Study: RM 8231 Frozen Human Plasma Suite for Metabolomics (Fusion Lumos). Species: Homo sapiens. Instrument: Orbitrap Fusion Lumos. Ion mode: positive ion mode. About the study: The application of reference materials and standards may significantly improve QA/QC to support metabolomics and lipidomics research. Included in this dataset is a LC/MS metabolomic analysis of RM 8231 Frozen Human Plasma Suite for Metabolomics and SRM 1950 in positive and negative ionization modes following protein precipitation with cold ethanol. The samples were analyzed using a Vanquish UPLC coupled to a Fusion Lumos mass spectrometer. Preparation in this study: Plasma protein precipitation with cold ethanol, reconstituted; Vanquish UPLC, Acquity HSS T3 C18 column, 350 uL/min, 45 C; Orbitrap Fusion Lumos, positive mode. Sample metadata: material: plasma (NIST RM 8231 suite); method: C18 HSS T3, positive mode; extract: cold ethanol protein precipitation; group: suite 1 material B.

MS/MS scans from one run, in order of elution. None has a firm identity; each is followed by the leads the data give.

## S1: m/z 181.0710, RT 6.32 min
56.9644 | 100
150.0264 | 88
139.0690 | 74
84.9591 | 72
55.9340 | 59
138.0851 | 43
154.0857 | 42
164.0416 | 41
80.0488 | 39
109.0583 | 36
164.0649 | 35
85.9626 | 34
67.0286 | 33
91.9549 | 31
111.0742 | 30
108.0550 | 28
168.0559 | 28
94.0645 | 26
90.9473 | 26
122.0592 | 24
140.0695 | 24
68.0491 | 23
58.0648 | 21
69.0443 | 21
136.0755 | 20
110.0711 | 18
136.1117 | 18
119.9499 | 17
Best ion formula, uncertain: C7H9N4O2+. Much of the strong signal is not assigned to this ion.

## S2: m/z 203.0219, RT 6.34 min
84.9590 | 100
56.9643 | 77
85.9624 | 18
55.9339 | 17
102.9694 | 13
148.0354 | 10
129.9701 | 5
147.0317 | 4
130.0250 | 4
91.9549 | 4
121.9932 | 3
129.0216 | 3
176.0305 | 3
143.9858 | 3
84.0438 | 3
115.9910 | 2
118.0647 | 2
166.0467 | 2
Reads as inorganic or metal-containing ion.

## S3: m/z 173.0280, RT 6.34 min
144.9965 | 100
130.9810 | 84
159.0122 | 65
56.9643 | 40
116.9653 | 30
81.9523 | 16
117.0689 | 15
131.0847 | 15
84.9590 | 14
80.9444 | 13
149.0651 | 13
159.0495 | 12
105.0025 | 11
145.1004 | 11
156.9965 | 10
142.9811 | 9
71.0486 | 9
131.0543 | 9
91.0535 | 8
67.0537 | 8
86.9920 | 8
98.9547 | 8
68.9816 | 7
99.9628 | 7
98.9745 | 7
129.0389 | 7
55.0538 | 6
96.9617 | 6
Reads as inorganic or metal-containing ion. This scan alone may not settle the call.

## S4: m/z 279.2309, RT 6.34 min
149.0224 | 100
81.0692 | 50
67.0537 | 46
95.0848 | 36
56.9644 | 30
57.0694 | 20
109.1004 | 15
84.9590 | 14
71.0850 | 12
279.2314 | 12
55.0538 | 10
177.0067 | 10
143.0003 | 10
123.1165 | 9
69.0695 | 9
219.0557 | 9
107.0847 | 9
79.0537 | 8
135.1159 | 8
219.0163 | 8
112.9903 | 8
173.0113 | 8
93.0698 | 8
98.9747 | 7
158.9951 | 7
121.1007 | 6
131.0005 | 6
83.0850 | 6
The ion is C18H31O2+.
Peak formulas, by exact mass: m/z 279.2314 C18H31O2+ (precursor); m/z 135.1159 C10H15+; m/z 123.1165 C9H15+; m/z 121.1007 C9H13+; m/z 109.1004 C8H13+; m/z 107.0847 C8H11+; m/z 95.0848 C7H11+; m/z 93.0698 C7H9+; m/z 83.0850 C6H11+; m/z 81.0692 C6H9+; m/z 79.0537 C6H7+; m/z 71.0850 C5H11+; m/z 69.0695 C5H9+; m/z 67.0537 C5H7+; m/z 57.0694 C4H9+; m/z 55.0538 C4H7+

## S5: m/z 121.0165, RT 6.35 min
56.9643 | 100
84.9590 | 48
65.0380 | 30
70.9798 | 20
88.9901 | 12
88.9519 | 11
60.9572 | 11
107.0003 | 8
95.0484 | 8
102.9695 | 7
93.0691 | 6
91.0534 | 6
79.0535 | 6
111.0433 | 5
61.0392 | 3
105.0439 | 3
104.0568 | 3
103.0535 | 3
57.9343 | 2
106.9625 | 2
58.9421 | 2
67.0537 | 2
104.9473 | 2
Reads as calcium adduct ion (CaC2H9O3+).

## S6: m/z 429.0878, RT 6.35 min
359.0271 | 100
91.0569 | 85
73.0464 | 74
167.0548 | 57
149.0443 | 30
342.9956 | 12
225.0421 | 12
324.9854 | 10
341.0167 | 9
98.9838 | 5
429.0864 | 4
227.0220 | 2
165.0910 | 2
Reads as siloxane background ion.

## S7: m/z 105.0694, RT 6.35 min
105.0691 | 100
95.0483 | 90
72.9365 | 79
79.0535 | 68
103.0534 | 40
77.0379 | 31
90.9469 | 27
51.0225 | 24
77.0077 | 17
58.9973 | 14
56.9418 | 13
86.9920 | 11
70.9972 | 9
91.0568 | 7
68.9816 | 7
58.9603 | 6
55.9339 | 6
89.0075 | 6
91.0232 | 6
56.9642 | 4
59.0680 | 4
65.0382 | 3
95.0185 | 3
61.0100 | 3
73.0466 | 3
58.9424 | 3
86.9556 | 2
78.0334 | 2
Best ion formula, uncertain: C8H9+.

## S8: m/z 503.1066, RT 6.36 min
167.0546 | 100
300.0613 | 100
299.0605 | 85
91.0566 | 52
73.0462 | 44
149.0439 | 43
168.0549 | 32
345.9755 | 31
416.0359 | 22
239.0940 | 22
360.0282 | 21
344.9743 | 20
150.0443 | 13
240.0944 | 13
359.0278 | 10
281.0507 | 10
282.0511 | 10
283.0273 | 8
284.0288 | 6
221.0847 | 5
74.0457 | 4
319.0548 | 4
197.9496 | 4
Reads as siloxane background ion.
